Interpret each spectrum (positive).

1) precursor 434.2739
{81.0699   0.077 C6H9+; 83.0855   0.092 C6H11+; 93.0698   0.064 C7H9+; 95.0852   0.044 C7H11+; 97.1010   0.281 C7H13+; 107.0853   0.094 C8H11+; 109.1011   0.443 C8H13+; 111.0801   0.053 C7H11O+; 119.0855   0.045 C9H11+; 125.0959   0.421 C8H13O+; 135.0803   0.046 C9H11O+; 137.0961   0.043 C9H13O+; 155.1063   0.058 C9H15O2+; 171.1010   0.076 C9H15O3+; 173.1168   0.168 C9H17O3+; 189.1118   0.352 C9H17O4+; 227.1275   1.000 C12H19O4+; 229.1432   0.317 C12H21O4+; 245.1380   0.318 C12H21O5+; 336.1864   0.055; 399.2370   0.851 C21H35O7+}
Annotation: Ion C21H40NO8+, likely [M+NH4]+ of C21H36O8; structure open. Confidence 0.98. Retention 280 s.

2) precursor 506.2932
{81.0699   0.084 C6H9+; 93.0698   0.060 C7H9+; 97.1011   0.202 C7H13+; 107.0852   0.118 C8H11+; 109.1009   0.089 C8H13+; 111.0439   0.113 C6H7O2+; 121.1009   0.107 C9H13+; 125.0959   0.358 C8H13O+; 135.1166   0.091 C10H15+; 153.1271   0.133 C10H17O+; 163.1115   0.294 C11H15O+; 171.1012   0.091 C9H15O3+; 181.1220   0.275 C11H17O2+; 189.1117   0.337 C9H17O4+; 191.1061   0.282 C12H15O2+; 209.1166   0.103 C12H17O3+; 227.1273   1.000 C12H19O4+; 245.1377   0.612 C12H21O5+; 283.1536   0.226 C15H23O5+; 301.1646   0.201 C15H25O6+; 453.2486   0.250 C24H37O8+; 471.2582   0.408 C24H39O9+}
Annotation: Ion formula probably C24H44NO10+. Confidence 0.88. Retention 262 s.

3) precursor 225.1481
{81.0699   0.202 C6H9+; 93.0695   0.123 C7H9+; 95.0490   0.119 C6H7O+; 95.0853   0.143 C7H11+; 99.0438   0.159 C5H7O2+; 100.1120   0.228; 105.0695   0.120 C8H9+; 107.0854   0.105 C8H11+; 109.0645   0.213 C7H9O+; 111.0800   0.137 C7H11O+; 119.0853   0.124 C9H11+; 121.1011   0.125 C9H13+; 123.0800   0.110 C8H11O+; 125.0959   0.114 C8H13O+; 147.1167   0.136 C11H15+; 149.0957   0.210 C10H13O+; 165.1272   0.160 C11H17O+; 167.1061   0.127 C10H15O2+; 169.1010   0.142; 189.1268   0.109 C13H17O+; 207.1373   0.251 C13H19O2+; 225.1474   1.000 precursor}
Annotation: Ion C13H21O3+, likely [M+H]+ of C13H20O3; structure open. Confidence 0.75. Retention 272 s.

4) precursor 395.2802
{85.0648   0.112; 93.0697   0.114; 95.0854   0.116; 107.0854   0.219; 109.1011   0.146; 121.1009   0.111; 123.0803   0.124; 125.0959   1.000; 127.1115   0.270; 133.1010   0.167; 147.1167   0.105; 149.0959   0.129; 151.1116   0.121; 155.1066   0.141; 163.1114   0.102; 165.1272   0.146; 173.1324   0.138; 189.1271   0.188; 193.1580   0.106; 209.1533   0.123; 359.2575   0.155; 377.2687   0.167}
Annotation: Neutral losses: H2O to 377.2687. Formula candidates: C23H39O5+, score 0.77; C24H35N4O+, score 0.22. If C23H39O5+: fragments: 377.2687 C23H37O4+, 359.2575 C23H35O3+, 209.1533 C13H21O2+, 193.1580 C13H21O+, 189.1271 C13H17O+, 173.1324 C13H17+, 165.1272 C11H17O+, 163.1114 C11H15O+, 155.1066 C9H15O2+, 151.1116 C10H15O+, 149.0959 C10H13O+, 147.1167 C11H15+, 133.1010 C10H13+, 127.1115 C8H15O+, 125.0959 C8H13O+, 123.0803 C8H11O+, 121.1009 C9H13+, 109.1011 C8H13+, 107.0854 C8H11+, 95.0854 C7H11+, 93.0697 C7H9+, 85.0648 C5H9O+. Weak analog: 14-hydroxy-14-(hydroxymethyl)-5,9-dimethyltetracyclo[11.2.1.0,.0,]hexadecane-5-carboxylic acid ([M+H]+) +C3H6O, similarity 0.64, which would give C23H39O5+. Retention 276 s.

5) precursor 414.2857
{81.0698   0.087 C6H9+; 93.0696   0.105 C7H9+; 95.0852   0.080 C7H11+; 99.0439   0.076 C5H7O2+; 105.0696   0.066 C8H9+; 107.0854   0.093 C8H11+; 109.0645   0.083 C7H9O+; 113.0596   0.070 C6H9O2+; 121.1007   0.100 C9H13+; 123.0802   0.142 C8H11O+; 125.0593   0.156 C7H9O2+; 125.0956   0.074 C8H13O+; 149.0958   0.101 C10H13O+; 163.1113   0.107 C11H15O+; 181.1216   0.073 C11H17O2+; 183.1380   0.352 C11H19O2+; 191.1064   0.098 C12H15O2+; 197.1167   0.093 C11H17O3+; 207.1382   0.065 C13H19O2+; 209.1170   1.000 C12H17O3+; 361.2346   0.065; 379.2470   0.382 C22H35O5+}
Annotation: Ion C22H40NO6+, likely [M+NH4]+ of C22H36O6; structure open. Confidence 0.80. Retention 279 s.

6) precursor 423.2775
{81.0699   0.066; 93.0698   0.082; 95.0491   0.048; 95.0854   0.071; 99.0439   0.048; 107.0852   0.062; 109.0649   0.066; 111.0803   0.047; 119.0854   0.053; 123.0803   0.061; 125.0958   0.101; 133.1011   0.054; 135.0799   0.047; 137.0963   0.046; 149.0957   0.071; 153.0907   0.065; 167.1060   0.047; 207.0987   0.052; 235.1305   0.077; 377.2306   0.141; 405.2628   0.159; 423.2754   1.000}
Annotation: Ion formula probably C20H40NO8+. The selected precursor is its M+1 isotope peak. Confidence 0.59. Retention 266 s.

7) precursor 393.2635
{81.0700   0.619 C6H9+; 83.0491   0.539 C5H7O+; 93.0698   0.654 C7H9+; 95.0490   0.538 C6H7O+; 95.0855   0.783 C7H11+; 99.0437   0.588 C5H7O2+; 107.0854   0.696 C8H11+; 109.0645   0.785 C7H9O+; 119.0856   0.587 C9H11+; 121.1010   0.639 C9H13+; 123.0804   0.683 C8H11O+; 125.0962   0.721 C8H13O+; 127.1114   1.000 C8H15O+; 133.1006   0.582 C10H13+; 135.0800   0.709 C9H11O+; 145.1012   0.639 C11H13+; 149.0957   0.538 C10H13O+; 163.1112   0.542 C11H15O+; 189.1268   0.478 C13H17O+; 205.1220   0.823 C13H17O2+; 233.1143   0.642; 393.2640   0.781 precursor}
Annotation: Ion formula probably C23H37O5+. This scan alone may not settle the call. Confidence 0.76. Retention 268 s.

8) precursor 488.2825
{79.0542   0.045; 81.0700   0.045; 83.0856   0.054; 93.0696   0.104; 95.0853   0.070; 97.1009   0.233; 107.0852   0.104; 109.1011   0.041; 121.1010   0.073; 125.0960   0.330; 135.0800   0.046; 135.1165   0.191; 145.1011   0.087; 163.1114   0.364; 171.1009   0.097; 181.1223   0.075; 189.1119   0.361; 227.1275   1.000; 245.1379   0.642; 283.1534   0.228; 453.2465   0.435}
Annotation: Neutral losses: H2O + NH3 to 453.2465. Small ions: 163.1114 C11H15O+, 145.1011 C11H13+, 135.1165 C10H15+, 125.0960 C8H13O+, 121.1010 C9H13+, 107.0852 C8H11+, 97.1009 C7H13+, 95.0853 C7H11+, 93.0696 C7H9+, 83.0856 C6H11+. Formula candidates: C22H43NNaO9+, score 0.13. Retention 281 s.

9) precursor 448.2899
{79.0543   0.099 C6H7+; 81.0698   0.295 C6H9+; 83.0493   0.301 C5H7O+; 83.0855   0.172 C6H11+; 93.0696   0.129 C7H9+; 97.1011   0.435 C7H13+; 107.0855   0.234 C8H11+; 111.0805   0.092 C7H11O+; 123.0801   0.085 C8H11O+; 123.1166   0.469 C9H15+; 125.0959   0.654 C8H13O+; 133.1012   0.283 C10H13+; 135.0798   0.100 C9H11O+; 151.1115   0.081 C10H15O+; 153.0915   0.095 C9H13O2+; 171.1010   0.234 C9H15O3+; 187.1323   0.411 C10H19O3+; 189.1117   0.626 C9H17O4+; 227.1274   1.000 C12H19O4+; 243.1590   0.486 C13H23O4+; 245.1376   0.791 C12H21O5+; 413.2526   0.553 C22H37O7+}
Annotation: Ion formula probably C22H42NO8+. Retention 281 s.

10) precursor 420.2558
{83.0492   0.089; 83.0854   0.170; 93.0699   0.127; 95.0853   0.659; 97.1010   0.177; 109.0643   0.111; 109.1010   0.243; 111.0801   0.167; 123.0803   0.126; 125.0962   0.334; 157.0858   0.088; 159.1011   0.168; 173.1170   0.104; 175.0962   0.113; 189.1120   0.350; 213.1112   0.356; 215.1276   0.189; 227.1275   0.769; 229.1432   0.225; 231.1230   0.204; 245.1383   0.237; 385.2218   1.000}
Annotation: Small ions: 173.1170 C9H17O3+, 159.1011 C8H15O3+, 157.0858 C8H13O3+, 125.0962 C8H13O+, 123.0803 C8H11O+, 111.0801 C7H11O+, 109.1010 C8H13+, 109.0643 C7H9O+, 97.1010 C7H13+, 95.0853 C7H11+, 93.0699 C7H9+, 83.0854 C6H11+, 83.0492 C5H7O+. Retention 264 s.

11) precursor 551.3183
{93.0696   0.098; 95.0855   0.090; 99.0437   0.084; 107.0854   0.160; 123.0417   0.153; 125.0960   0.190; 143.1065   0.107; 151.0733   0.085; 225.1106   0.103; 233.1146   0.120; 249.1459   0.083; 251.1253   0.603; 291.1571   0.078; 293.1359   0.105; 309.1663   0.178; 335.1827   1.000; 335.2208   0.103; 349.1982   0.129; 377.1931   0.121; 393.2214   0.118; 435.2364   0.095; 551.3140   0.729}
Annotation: Small ions: 143.1065 C8H15O2+, 125.0960 C8H13O+, 107.0854 C8H11+, 99.0437 C5H7O2+, 95.0855 C7H11+, 93.0696 C7H9+. Formula candidates: C28H48NaO9+, score 0.22. Retention 279 s.

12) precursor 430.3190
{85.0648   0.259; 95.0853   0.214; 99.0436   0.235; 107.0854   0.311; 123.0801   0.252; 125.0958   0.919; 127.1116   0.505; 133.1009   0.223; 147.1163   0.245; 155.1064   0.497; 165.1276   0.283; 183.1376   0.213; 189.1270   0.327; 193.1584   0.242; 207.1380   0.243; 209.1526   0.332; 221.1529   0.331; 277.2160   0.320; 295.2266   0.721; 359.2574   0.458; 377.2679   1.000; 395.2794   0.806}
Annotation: Small ions: 165.1276 C11H17O+, 155.1064 C9H15O2+, 147.1163 C11H15+, 133.1009 C10H13+, 127.1116 C8H15O+, 125.0958 C8H13O+, 123.0801 C8H11O+, 107.0854 C8H11+, 99.0436 C5H7O2+, 95.0853 C7H11+, 85.0648 C5H9O+. Retention 277 s.

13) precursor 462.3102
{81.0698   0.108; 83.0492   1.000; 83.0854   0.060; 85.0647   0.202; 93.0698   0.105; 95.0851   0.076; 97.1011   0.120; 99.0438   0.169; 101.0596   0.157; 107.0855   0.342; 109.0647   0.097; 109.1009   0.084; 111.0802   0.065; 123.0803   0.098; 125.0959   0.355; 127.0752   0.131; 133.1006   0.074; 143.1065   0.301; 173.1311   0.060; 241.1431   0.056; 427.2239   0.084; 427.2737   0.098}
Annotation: Small ions: 143.1065 C8H15O2+, 133.1006 C10H13+, 127.0752 C7H11O2+, 125.0959 C8H13O+, 123.0803 C8H11O+, 111.0802 C7H11O+, 109.1009 C8H13+, 109.0647 C7H9O+, 107.0855 C8H11+, 101.0596 C5H9O2+, 99.0438 C5H7O2+, 97.1011 C7H13+, 95.0851 C7H11+, 93.0698 C7H9+, 85.0647 C5H9O+, 83.0854 C6H11+, 83.0492 C5H7O+, 81.0698 C6H9+. Formula candidates: C29H40N3O2+, score 0.43. Retention 264 s.

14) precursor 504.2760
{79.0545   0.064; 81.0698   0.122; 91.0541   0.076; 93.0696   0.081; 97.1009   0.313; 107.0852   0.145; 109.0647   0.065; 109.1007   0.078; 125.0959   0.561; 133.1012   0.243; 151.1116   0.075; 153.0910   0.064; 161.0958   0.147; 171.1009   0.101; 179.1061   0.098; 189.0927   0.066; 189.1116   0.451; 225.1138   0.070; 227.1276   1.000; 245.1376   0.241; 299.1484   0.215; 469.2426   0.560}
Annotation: Small ions: 153.0910 C9H13O2+, 151.1116 C10H15O+, 133.1012 C10H13+, 125.0959 C8H13O+, 109.1007 C8H13+, 109.0647 C7H9O+, 107.0852 C8H11+, 97.1009 C7H13+, 93.0696 C7H9+, 91.0541 C7H7+, 81.0698 C6H9+, 79.0545 C6H7+. Retention 273 s.

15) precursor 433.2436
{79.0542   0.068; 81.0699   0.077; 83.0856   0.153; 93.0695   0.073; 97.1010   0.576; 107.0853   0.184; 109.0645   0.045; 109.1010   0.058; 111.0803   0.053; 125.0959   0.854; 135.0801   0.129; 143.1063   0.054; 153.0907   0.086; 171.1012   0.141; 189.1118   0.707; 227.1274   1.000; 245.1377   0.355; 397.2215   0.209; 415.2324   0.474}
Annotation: Reads as magnesium adduct ion (MgC18H39N3O5S+). Confidence 0.54. Retention 261 s.

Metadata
Study organism: Homo sapiens
Acquired on: Q Exactive
Study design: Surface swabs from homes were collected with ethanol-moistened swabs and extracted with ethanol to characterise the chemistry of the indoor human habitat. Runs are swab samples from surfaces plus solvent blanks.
Setting: house
Material: surface swab
Extract: ethanol
Project: Homechem LCMS data
Keywords: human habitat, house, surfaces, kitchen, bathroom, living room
